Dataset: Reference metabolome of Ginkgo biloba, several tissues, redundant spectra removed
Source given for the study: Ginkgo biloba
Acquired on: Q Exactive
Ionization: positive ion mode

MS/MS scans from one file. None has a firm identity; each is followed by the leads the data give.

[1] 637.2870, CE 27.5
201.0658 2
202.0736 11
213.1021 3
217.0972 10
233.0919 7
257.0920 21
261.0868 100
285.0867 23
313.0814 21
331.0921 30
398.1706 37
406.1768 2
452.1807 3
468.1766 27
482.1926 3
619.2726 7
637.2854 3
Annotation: Tentative formulas, best first: C33H41N4O9+ (94% of fragment height). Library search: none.

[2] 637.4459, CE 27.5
55.0549 30 C4H7+
57.0706 22 C4H9+
67.0549 18 C5H7+
69.0706 25 C5H9+
81.0706 26 C6H9+
95.0860 20 C7H11+
211.0756 18 C14H11O2+
225.0549 20 C14H9O3+
239.0706 20 C15H11O3+
241.0490 33 C14H9O4+
265.0855 15 C17H13O3+
269.0451 27 C15H9O5+
437.2309 91
455.2443 23 C27H35O6+
577.2443 16
605.2404 40
619.4368 26 C40H59O5+
637.4474 100 C40H61O6+ precursor
Annotation: Composition C40H61O6+; not identified further.

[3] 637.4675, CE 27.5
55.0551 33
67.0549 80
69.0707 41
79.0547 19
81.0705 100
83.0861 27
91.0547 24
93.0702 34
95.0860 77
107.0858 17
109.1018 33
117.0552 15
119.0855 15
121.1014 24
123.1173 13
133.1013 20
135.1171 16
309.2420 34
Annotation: Fragments with one fitting formula: 135.1171 C10H15+, 133.1013 C10H13+, 123.1173 C9H15+, 121.1014 C9H13+, 119.0855 C9H11+, 117.0552 C5H9O3+, 109.1018 C8H13+, 107.0858 C8H11+, 95.0860 C7H11+, 93.0702 C7H9+, 91.0547 C7H7+, 83.0861 C6H11+, 81.0705 C6H9+, 79.0547 C6H7+. No formula scored well. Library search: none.

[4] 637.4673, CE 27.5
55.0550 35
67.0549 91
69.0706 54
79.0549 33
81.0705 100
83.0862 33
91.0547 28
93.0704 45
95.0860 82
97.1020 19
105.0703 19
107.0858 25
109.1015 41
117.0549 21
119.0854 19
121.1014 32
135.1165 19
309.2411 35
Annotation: Fragments with one fitting formula: 135.1165 C10H15+, 121.1014 C9H13+, 119.0854 C9H11+, 117.0549 C5H9O3+, 109.1015 C8H13+, 107.0858 C8H11+, 105.0703 C8H9+, 95.0860 C7H11+, 93.0704 C7H9+, 91.0547 C7H7+, 83.0862 C6H11+, 81.0705 C6H9+, 79.0549 C6H7+. No formula scored well. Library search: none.

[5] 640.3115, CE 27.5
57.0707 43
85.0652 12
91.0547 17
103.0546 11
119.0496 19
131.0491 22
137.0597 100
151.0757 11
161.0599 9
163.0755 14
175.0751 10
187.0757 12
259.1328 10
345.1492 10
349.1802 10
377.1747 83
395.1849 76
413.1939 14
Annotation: Tentative formulas, best first: C35H46NO10+ (85% of fragment height). Assuming C35H46NO10+: fragments: 395.1849 C24H27O5+, 377.1747 C24H25O4+, 349.1802 C23H25O3+, 345.1492 C23H21O3+, 259.1328 C16H19O3+, 187.0757 C12H11O2+, 175.0751 C11H11O2+, 163.0755 C10H11O2+, 161.0599 C10H9O2+, 151.0757 C9H11O2+, 137.0597 C8H9O2+, 131.0491 C9H7O+, 119.0496 C8H7O+, 103.0546 C8H7+, 91.0547 C7H7+, 85.0652 C5H9O+, 57.0707 C4H9+. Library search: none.

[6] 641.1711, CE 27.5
69.0342 4
81.0340 2
85.0289 10 C4H5O2+
97.0289 3
139.0390 3
153.0183 6 C7H5O4+
165.0184 2
217.0494 2
245.0441 2
273.0387 3
301.0345 4
318.0375 8
333.0601 100 C16H13O8+
479.1195 4
Annotation: [M+H]+ of C28H32O17; probably laricitrin 3-O-rutinoside, COc1cc(-c2oc3cc(O)cc(O)c3c(=O)c2OC2OC(COC3OC(C)C(O)C(O)C3O)C(O)C(O)C2O)cc(O)c1O or a near isomer. Class: Flavonoids.

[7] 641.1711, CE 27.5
57.0341 3
69.0341 5 C4H5O+
71.0498 21 C4H7O+
84.0813 4
85.0290 32 C4H5O2+
97.0289 5 C5H5O2+
127.0390 3
153.0181 9 C7H5O4+
229.0506 3
245.0450 3
274.0474 3
285.0397 4
302.0410 9
317.0651 100 C16H13O7+
318.0359 4
333.0602 54 C16H13O8+
479.1182 7 C22H23O12+
495.1140 7 C22H23O13+
Annotation: [M+H]+ of C28H32O17; probably RH-Mpap, COc1cc(O)c2c(=O)c(OC3OC(CO)C(O)C(O)C3OC3OC(CO)C(O)C(O)C3O)c(-c3ccc(O)c(O)c3)oc2c1 or a near isomer. Class: Flavonoids.

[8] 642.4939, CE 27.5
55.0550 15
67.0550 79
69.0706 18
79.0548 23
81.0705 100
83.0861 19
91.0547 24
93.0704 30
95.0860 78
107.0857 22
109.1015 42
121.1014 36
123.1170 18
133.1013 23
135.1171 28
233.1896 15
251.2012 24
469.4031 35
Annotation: Fragments with one fitting formula: 135.1171 C10H15+, 133.1013 C10H13+, 123.1170 C9H15+, 121.1014 C9H13+, 109.1015 C8H13+, 107.0857 C8H11+, 95.0860 C7H11+, 93.0704 C7H9+, 91.0547 C7H7+, 83.0861 C6H11+, 81.0705 C6H9+, 79.0548 C6H7+. No formula scored well. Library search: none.

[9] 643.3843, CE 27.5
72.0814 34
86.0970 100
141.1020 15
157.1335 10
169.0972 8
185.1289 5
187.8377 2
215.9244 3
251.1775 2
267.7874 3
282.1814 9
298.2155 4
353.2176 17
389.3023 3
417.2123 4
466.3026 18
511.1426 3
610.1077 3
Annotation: Fragments with one fitting formula: 169.0972 C8H13N2O2+, 157.1335 C8H17N2O+, 141.1020 C7H13N2O+, 86.0970 C5H12N+. No formula scored well. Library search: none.

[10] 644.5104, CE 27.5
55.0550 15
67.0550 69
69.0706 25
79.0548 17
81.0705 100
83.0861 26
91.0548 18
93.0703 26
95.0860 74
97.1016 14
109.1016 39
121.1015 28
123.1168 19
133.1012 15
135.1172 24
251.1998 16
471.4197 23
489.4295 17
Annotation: Fragments with one fitting formula: 135.1172 C10H15+, 133.1012 C10H13+, 123.1168 C9H15+, 121.1015 C9H13+, 109.1016 C8H13+, 97.1016 C7H13+, 95.0860 C7H11+, 93.0703 C7H9+, 91.0548 C7H7+, 83.0861 C6H11+, 81.0705 C6H9+, 79.0548 C6H7+. No formula scored well. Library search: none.

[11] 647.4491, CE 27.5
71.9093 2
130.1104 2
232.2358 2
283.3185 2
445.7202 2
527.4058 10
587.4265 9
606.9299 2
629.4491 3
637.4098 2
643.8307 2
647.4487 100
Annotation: Ion formula probably C36H64NaO8+.

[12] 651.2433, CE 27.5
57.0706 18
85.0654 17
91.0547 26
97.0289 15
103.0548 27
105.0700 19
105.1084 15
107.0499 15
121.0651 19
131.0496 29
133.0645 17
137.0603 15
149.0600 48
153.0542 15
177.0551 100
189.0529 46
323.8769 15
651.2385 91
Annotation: Fragments with one fitting formula: 137.0603 C8H9O2+, 133.0645 C9H9O+, 121.0651 C8H9O+, 105.0700 C8H9+, 103.0548 C8H7+, 97.0289 C5H5O2+, 91.0547 C7H7+, 85.0654 C5H9O+. No formula scored well. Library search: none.

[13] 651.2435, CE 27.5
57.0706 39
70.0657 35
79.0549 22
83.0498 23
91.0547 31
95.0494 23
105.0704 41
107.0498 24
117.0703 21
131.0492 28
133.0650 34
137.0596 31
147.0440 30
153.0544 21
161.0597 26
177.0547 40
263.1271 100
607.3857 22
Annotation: Fragments with one fitting formula: 153.0544 C8H9O3+, 117.0703 C9H9+, 107.0498 C7H7O+, 105.0704 C8H9+, 95.0494 C6H7O+, 91.0547 C7H7+, 79.0549 C6H7+, 70.0657 C4H8N+. No formula scored well. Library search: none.

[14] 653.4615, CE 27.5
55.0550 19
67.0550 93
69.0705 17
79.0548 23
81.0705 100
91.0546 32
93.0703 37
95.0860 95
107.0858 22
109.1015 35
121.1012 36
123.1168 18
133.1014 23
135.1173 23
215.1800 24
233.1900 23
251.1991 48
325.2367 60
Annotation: Fragments with one fitting formula: 135.1173 C10H15+, 133.1014 C10H13+, 123.1168 C9H15+, 121.1012 C9H13+, 109.1015 C8H13+, 107.0858 C8H11+, 95.0860 C7H11+, 93.0703 C7H9+, 91.0546 C7H7+, 81.0705 C6H9+, 79.0548 C6H7+. No formula scored well. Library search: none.

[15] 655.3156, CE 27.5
55.0551 14 C4H7+
57.0707 27 C4H9+
83.0497 100 C5H7O+
128.0622 8
129.0705 12 C10H9+
147.0800 8 C10H11O+
147.1169 13 C11H15+
175.0161 22 C6H8O4P+
181.0262 51 C5H10O5P+
227.0471 25 C10H12O4P+
257.0555 8
313.1211 27 C15H22O5P+
369.1828 16 C19H30O5P+
543.1906 19 C25H37O9P2+
553.8802 8
557.7303 8
599.2562 48
655.3135 25 C33H53O9P2+ precursor
Annotation: Ion formula probably C33H53O9P2+.
Ranked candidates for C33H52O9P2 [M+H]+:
  CC(C)(C)c1ccc(OP(=O)(O)OCC2(CO)COP(=O)(Oc3ccc(C(C)(C)C)cc3C(C)(C)C)OC2)c(C(C)(C)C)c1 (in silico) 0.13
  something else 0.87
